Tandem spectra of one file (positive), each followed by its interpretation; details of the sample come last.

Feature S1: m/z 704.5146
57.070  128 [C4H9+]; 71.086  157 [C5H11+]; 73.065  69 [C4H9O+]; 85.101  209 [C6H13+]; 87.044  132 [C4H7O2+]; 89.060  999 [C4H9O2+]; 117.091  59 [C6H13O2+]; 131.071  43 [C6H11O3+]; 133.086  506 [C6H13O3+]; 141.163  47 [C10H21+]; 177.112  171 [C8H17O4+]; 221.138  50 [C10H21O5+]; 357.147  87; 371.162  104
Call: [M+NH4]+ of C34H70O13; a weak lead is CCCCCCCCCCOCCOCCOCCOCCOCCOCCOCCOCCOCCOCCOCCOCCO or something close to it. Class: Organooxygen compounds. Confidence 0.57. Retention time: 6.2 min.
Candidates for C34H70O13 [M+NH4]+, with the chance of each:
  CCCCCCCCCCOCCOCCOCCOCCOCCOCCOCCOCCOCCOCCOCCOCCO 57%
  none of these 43%

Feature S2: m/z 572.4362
57.070  125 [C4H9+]; 71.086  172 [C5H11+]; 73.065  27; 85.101  160 [C6H13+]; 87.044  51 [C4H7O2+]; 89.060  999 [C4H9O2+]; 90.063  22; 107.070  24; 117.091  37; 133.086  553 [C6H13O3+]; 141.164  51 [C10H21+]; 177.112  175 [C8H17O4+]; 221.138  21; 415.253  60 [C18H39O10+]
Call: [M+NH4]+ of C28H58O10; a weak lead is CCCCCCCCCCOCCOCCOCCOCCOCCOCCOCCOCCOCCO or something close to it. Class: Organooxygen compounds. Confidence 0.54. Retention time: 6.3 min.
Candidates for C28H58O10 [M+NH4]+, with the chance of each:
  CCCCCCCCCCOCCOCCOCCOCCOCCOCCOCCOCCOCCO 54%
  CC(C)CCCCCCCOCCOCCOCCOCCOCCOCCOCCOCCOCCO 4%
  none of these 42%

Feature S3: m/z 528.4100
57.070  104 [C4H9+]; 71.086  150 [C5H11+]; 73.065  27; 85.101  160 [C6H13+]; 87.044  33; 89.060  999 [C4H9O2+]; 90.063  18; 107.070  31; 117.091  20; 133.086  597 [C6H13O3+]; 141.164  28; 177.112  199 [C8H17O4+]; 371.228  116 [C16H35O9+]; 511.384  27
Call: [M+NH4]+ of C26H54O9; probably CCCCCCCCCCOCCOCCOCCOCCOCCOCCOCCOCCO or a near isomer. Confidence 0.71. Retention time: 6.3 min.
Candidates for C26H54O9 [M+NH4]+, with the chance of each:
  CCCCCCCCCCOCCOCCOCCOCCOCCOCCOCCOCCO 71%
  none of these 29%

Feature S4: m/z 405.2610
51.919  30; 55.935  34; 64.008  33; 91.866  43; 122.963  37; 151.854  40; 366.675  50; 387.250  473 [C22H36NaO4+ loss of H2O]; 388.253  61; 401.166  271; 405.261  999 [precursor]
Call: [M+Na]+ of C22H38O5; best candidate, uncertain: misoprostol, CCCCC(C)(O)CC=CC1C(O)CC(=O)C1CCCCCCC(=O)OC. Confidence 0.52. Retention time: 6.4 min.
Candidates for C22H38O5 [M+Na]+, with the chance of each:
  misoprostol, CCCCC(C)(O)CC=CC1C(O)CC(=O)C1CCCCCCC(=O)OC 52%
  none of these 48%

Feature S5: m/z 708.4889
57.070  295 [C4H9+]; 71.086  393 [C5H11+]; 87.044  285 [C4H7O2+]; 89.060  999 [C4H9O2+]; 121.065  150 [C8H9O+]; 131.071  117 [C6H11O3+]; 133.086  779 [C6H13O3+]; 147.081  102 [C10H11O+]; 165.091  125 [C10H13O2+]; 177.112  221 [C8H17O4+]; 233.190  270 [C16H25O+]; 277.216  293 [C18H29O2+]; 355.267  54; 575.721  69
Call: [M+NH4]+ of C36H66O12, probably Octoxynol-11, CC(C)(C)CC(C)(C)c1ccc(OCCOCCOCCOCCOCCOCCOCCOCCOCCOCCOCCO)cc1. Class: Benzene and substituted derivatives. Confidence 0.74. Retention time: 6.5 min.
Candidates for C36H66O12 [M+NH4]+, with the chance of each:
  Octoxynol-11, CC(C)(C)CC(C)(C)c1ccc(OCCOCCOCCOCCOCCOCCOCCOCCOCCOCCOCCO)cc1 74%
  CCCCCCCCc1ccc(OCCOCCOCCOCCOCCOCCOCCOCCOCCOCCOCCO)cc1 3%
  none of these 23%

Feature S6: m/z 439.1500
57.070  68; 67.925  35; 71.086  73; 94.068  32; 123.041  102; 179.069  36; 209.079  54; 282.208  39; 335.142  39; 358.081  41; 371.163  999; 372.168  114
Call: Small ions: 71.086 C5H11+, 57.070 C4H9+. No confident formula. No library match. Retention time: 6.6 min.

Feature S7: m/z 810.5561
57.070  131 [C4H9+]; 71.086  339 [C5H11+]; 85.101  249 [C6H13+]; 87.044  290 [C4H7O2+]; 89.060  999 [C4H9O2+]; 121.065  113 [C8H9O+]; 131.070  94 [C6H11O3+]; 133.086  637 [C6H13O3+]; 147.081  101 [C10H11O+]; 165.091  63 [C10H13O2+]; 175.096  59 [C8H15O4+]; 177.112  178 [C8H17O4+]; 247.206  175 [C17H27O+]; 291.232  195 [C19H31O2+]
Call: [M+NH4]+ of C41H76O14; a weak lead is CCCCCCCCCc1ccc(OCCOCCOCCOCCOCCOCCOCCOCCOCCOCCOCCOCCOCCO)cc1 or something close to it. Confidence 0.52. Retention time: 6.8 min.
Candidates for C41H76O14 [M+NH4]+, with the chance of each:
  CCCCCCCCCc1ccc(OCCOCCOCCOCCOCCOCCOCCOCCOCCOCCOCCOCCOCCO)cc1 23%
  CCCCCCC(C)(C)c1ccc(OCCOCCOCCOCCOCCOCCOCCOCCOCCOCCOCCOCCOCCO)cc1 5%
  CCC(C)CCC(CC)c1ccc(OCCOCCOCCOCCOCCOCCOCCOCCOCCOCCOCCOCCOCCO)cc1 5%
  CCCCCC(C)(CC)c1ccc(OCCOCCOCCOCCOCCOCCOCCOCCOCCOCCOCCOCCOCCO)cc1 3%
  none of these 64%

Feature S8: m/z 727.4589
89.060  98 [C4H9O2+]; 111.042  102 [C4H8NaO2+]; 121.064  59 [C8H9O+]; 127.037  64 [C4H8NaO3+]; 155.067  95 [C6H12NaO3+]; 171.063  46 [C6H12NaO4+]; 199.094  102 [C8H16NaO4+]; 213.060  41 [C6H13O8+]; 243.120  50 [C10H20NaO5+]; 287.147  83 [C12H24NaO6+]; 330.294  40; 364.670  43; 375.197  55 [C25H27O3+]; 727.460  999 [precursor]
Call: [M+Na]+ of C37H68O12; a weak lead is CCCCCCCCCc1ccc(OCCOCCOCCOCCOCCOCCOCCOCCOCCOCCOCCO)cc1 or something close to it. Class: Phenol ethers. This ion alone may not settle the call. Confidence 0.52. Retention time: 6.8 min.

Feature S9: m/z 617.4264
57.070  213 [C4H9+]; 71.086  448 [C5H11+]; 85.101  188 [C6H13+]; 87.044  145 [C4H7O2+]; 89.060  999 [C4H9O2+]; 121.064  159 [C8H9O+]; 131.070  60 [C6H11O3+]; 133.086  498 [C6H13O3+]; 147.080  89 [C10H11O+]; 165.091  147 [C10H13O2+]; 177.112  91 [C8H17O4+]; 247.205  238 [C17H27O+]; 291.231  201 [C19H31O2+]; 345.237  82
Call: [M+H]+ of C33H60O10, probably Nonoxynol-9, CCCCCCCCCc1ccc(OCCOCCOCCOCCOCCOCCOCCOCCOCCO)cc1. Class: Phenol ethers. Confidence 0.75. Retention time: 6.8 min.
Candidates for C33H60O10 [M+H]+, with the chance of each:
  Nonoxynol-9, CCCCCCCCCc1ccc(OCCOCCOCCOCCOCCOCCOCCOCCOCCO)cc1 75%
  CCC(C)CC(C)(CC)c1ccc(OCCOCCOCCOCCOCCOCCOCCOCCOCCO)cc1 4%
  none of these 21%

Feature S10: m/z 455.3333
115.036  326 [C3H8NaO3+]; 123.041  48 [C5H8NaO2+]; 154.086  49; 237.109  45; 237.176  31; 293.132  29; 455.334  999 [precursor]
Call: Tentative composition C24H48NaO6+. This scan alone may not settle the call. Confidence 0.89. Retention time: 7.0 min.

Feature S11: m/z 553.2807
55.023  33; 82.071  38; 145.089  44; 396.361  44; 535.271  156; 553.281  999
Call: Losses from the precursor: H2O to 535.271. Tentative formulas, best first: C33H37N4O4+ 0.13. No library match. Retention time: 7.6 min.

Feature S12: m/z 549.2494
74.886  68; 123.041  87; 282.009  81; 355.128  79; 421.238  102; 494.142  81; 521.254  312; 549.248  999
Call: Losses from the precursor: CO to 521.254. No confident formula. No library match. Retention time: 7.6 min.

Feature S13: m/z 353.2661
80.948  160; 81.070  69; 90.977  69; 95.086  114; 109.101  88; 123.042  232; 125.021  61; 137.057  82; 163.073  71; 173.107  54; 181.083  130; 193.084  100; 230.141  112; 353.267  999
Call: Small ions: 109.101 C8H13+, 95.086 C7H11+, 81.070 C6H9+. No confident formula. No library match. Retention time: 7.7 min.

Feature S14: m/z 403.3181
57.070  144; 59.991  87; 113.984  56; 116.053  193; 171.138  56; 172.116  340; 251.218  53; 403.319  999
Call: Small ions: 171.138 C10H19O2+, 57.070 C4H9+. No confident formula. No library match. Retention time: 7.9 min.

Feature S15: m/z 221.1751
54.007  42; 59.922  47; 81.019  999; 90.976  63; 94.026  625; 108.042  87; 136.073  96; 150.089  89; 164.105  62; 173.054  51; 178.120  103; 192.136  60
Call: Tentative formulas, best first: C11H25O4+ 0.49. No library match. Retention time: 8.2 min.

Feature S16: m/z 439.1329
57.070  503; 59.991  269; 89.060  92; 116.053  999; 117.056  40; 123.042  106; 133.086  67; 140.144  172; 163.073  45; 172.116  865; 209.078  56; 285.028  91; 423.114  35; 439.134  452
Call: Small ions: 140.144 C9H18N+, 133.086 C6H13O3+, 89.060 C4H9O2+, 57.070 C4H9+. Tentative formulas, best first: C18H28N2NaO5S2+ 0.28. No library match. Retention time: 8.3 min.

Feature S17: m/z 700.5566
57.070  200 [C4H9+]; 71.086  234 [C5H11+]; 85.101  136 [C6H13+]; 87.044  64 [C4H7O2+]; 89.060  999 [C4H9O2+]; 97.101  75 [C7H13+]; 117.091  66 [C6H13O2+]; 133.086  456 [C6H13O3+]; 177.112  92 [C8H17O4+]; 195.040  57; 534.980  64; 610.146  63
Call: [M+NH4]+ of C36H74O11; a weak lead is CCCCCCCCCCCCCCCCOCCOCCOCCOCCOCCOCCOCCOCCOCCOCCO or something close to it. Class: Organooxygen compounds. Confidence 0.50. Retention time: 8.4 min.
Candidates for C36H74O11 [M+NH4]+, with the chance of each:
  CCCCCCCCCCCCCCCCOCCOCCOCCOCCOCCOCCOCCOCCOCCOCCO 50%
  none of these 50%

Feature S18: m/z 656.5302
57.070  279 [C4H9+]; 71.086  303 [C5H11+]; 73.065  82 [C4H9O+]; 83.086  85 [C6H11+]; 85.101  160 [C6H13+]; 89.060  999; 97.101  77 [C7H13+]; 117.091  83 [C6H13O2+]; 123.041  74; 133.086  503; 177.113  102; 446.182  47; 585.502  49; 608.559  49
Call: [M+NH4]+ of C34H70O10; a weak lead is CCCCCCCCCCCCCCCCOCCOCCOCCOCCOCCOCCOCCOCCOCCO or something close to it. Class: Organooxygen compounds. Confidence 0.63. Retention time: 8.5 min.
Candidates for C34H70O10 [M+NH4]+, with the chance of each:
  CCCCCCCCCCCCCCCCOCCOCCOCCOCCOCCOCCOCCOCCOCCO 63%
  none of these 37%

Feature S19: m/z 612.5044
57.070  285 [C4H9+]; 71.086  326 [C5H11+]; 73.065  97 [C4H9O+]; 85.101  217 [C6H13+]; 89.060  999; 97.101  95 [C7H13+]; 111.117  48 [C8H15+]; 117.091  56 [C6H13O2+]; 123.042  67; 133.086  541; 137.056  49; 177.112  186; 246.725  50; 371.227  47 [C16H35O9+]
Call: [M+NH4]+ of C32H66O9; a weak lead is CCCCCCCCCCCCCCCCOCCOCCOCCOCCOCCOCCOCCOCCO or something close to it. Class: Organooxygen compounds. Confidence 0.69. Retention time: 8.5 min.
Candidates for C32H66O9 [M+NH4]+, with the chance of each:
  CCCCCCCCCCCCCCCCOCCOCCOCCOCCOCCOCCOCCOCCO 69%
  none of these 31%

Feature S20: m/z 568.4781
57.070  327 [C4H9+]; 71.086  279 [C5H11+]; 83.086  51 [C6H11+]; 85.101  195 [C6H13+]; 87.044  46 [C4H7O2+]; 89.060  999; 97.101  60 [C7H13+]; 107.071  54 [C4H11O3+]; 123.042  61; 133.086  627; 177.112  142; 313.310  48; 528.674  48; 551.452  55 [C30H63O8+ loss of NH3]
Call: [M+NH4]+ of C30H62O8; a weak lead is CCCCCCCCCCCCCCCCOCCOCCOCCOCCOCCOCCOCCO or something close to it. Class: Organooxygen compounds. Confidence 0.63. Retention time: 8.5 min.
Candidates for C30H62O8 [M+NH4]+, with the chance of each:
  CCCCCCCCCCCCCCCCOCCOCCOCCOCCOCCOCCOCCO 63%
  none of these 37%

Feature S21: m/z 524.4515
57.070  252 [C4H9+]; 71.086  244 [C5H11+]; 85.101  145 [C6H13+]; 89.060  999; 90.063  67; 123.042  102; 133.086  366; 165.190  66; 177.113  151; 256.321  61; 341.883  67; 342.398  66; 377.186  59; 507.427  116 [C28H59O7+ loss of NH3]
Call: [M+NH4]+ of C28H58O7; a weak lead is CCCCCCCCCCCCCCCCOCCOCCOCCOCCOCCOCCO or something close to it. Confidence 0.63. Retention time: 8.5 min.
Candidates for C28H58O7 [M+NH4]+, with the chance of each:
  CCCCCCCCCCCCCCCCOCCOCCOCCOCCOCCOCCO 63%
  none of these 37%

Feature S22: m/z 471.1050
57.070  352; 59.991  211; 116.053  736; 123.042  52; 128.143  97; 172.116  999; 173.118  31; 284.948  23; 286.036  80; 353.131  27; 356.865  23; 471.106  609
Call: Likely aluminium adduct ion: AlC17H25O12Na+. Confidence 0.61. Retention time: 8.6 min.

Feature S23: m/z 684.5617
57.070  196 [C4H9+]; 71.086  185 [C5H11+]; 73.065  83 [C4H9O+]; 85.101  142 [C6H13+]; 89.060  999; 132.114  66; 133.086  540; 139.083  56; 177.113  137; 221.138  68; 427.903  64; 526.550  78
Call: [M+NH4]+ of C36H74O10; a weak lead is CCCCCCCCCCCCCCCCCCOCCOCCOCCOCCOCCOCCOCCOCCOCCO or something close to it. Class: Organooxygen compounds. Confidence 0.53. Retention time: 9.1 min.
Candidates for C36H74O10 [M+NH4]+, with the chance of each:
  CCCCCCCCCCCCCCCCCCOCCOCCOCCOCCOCCOCCOCCOCCOCCO 53%
  none of these 47%

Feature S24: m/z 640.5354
53.976  52; 57.070  201 [C4H9+]; 71.086  206 [C5H11+]; 85.101  188 [C6H13+]; 89.060  999; 91.034  64; 121.880  70; 123.115  73; 133.086  435; 164.040  72; 177.112  124; 263.030  80; 270.993  67; 499.447  77
Call: [M+NH4]+ of C34H70O9; a weak lead is CCCCCCCCCCCCCCCCCCOCCOCCOCCOCCOCCOCCOCCOCCO or something close to it. Class: Organooxygen compounds. Confidence 0.59. Retention time: 9.1 min.
Candidates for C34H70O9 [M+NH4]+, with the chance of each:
  CCCCCCCCCCCCCCCCCCOCCOCCOCCOCCOCCOCCOCCOCCO 59%
  none of these 41%

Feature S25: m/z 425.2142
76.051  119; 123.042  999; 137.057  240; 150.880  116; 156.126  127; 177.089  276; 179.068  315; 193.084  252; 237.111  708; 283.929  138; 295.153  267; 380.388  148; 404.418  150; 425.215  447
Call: No confident formula. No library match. Retention time: 9.2 min.

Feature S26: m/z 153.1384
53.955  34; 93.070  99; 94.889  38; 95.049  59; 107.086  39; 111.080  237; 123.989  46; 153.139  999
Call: Tentative composition C9H17N2+. Retention time: 10.1 min.

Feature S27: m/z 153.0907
56.054  178; 59.979  181; 93.070  349 [C7H9+ loss of C2H4O2]; 111.080  999 [C7H11O+ loss of C2H2O]; 153.090  486 [precursor]
Call: Likely formula C9H12O2 ([M+H]+, ion C9H13O2+). Confidence 0.77. Retention time: 10.6 min.
Candidates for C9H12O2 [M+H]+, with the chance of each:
  CC1C(=O)C(C)C2C=CC1O2 26%
  none of these 74%

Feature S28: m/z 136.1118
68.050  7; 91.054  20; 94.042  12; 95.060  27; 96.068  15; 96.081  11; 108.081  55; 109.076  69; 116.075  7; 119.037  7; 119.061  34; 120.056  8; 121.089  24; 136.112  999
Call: Ion formula C9H14N+; adduct and structure open. Retention time: 11.8 min.

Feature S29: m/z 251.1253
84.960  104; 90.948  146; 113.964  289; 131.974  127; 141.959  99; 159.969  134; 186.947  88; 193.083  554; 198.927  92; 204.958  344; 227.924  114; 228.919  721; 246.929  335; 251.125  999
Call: Ion formula C12H20NaO4+; adduct and structure open. This scan alone may not settle the call. Much of the strong signal is not assigned to this ion. Retention time: 12.0 min.

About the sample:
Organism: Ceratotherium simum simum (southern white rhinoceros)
MS platform: Q Exactive
This injection: material: feces; sex: female; extract: methanol-water (1:1); method: C18 reverse phase, positive ESI, Q Exactive; latitude and longitude as deposited: 32.88 N, 117.23 W; health: healthy; setting: zoo
Study: SD Zoo - Rhino fecal samples 2019
Repository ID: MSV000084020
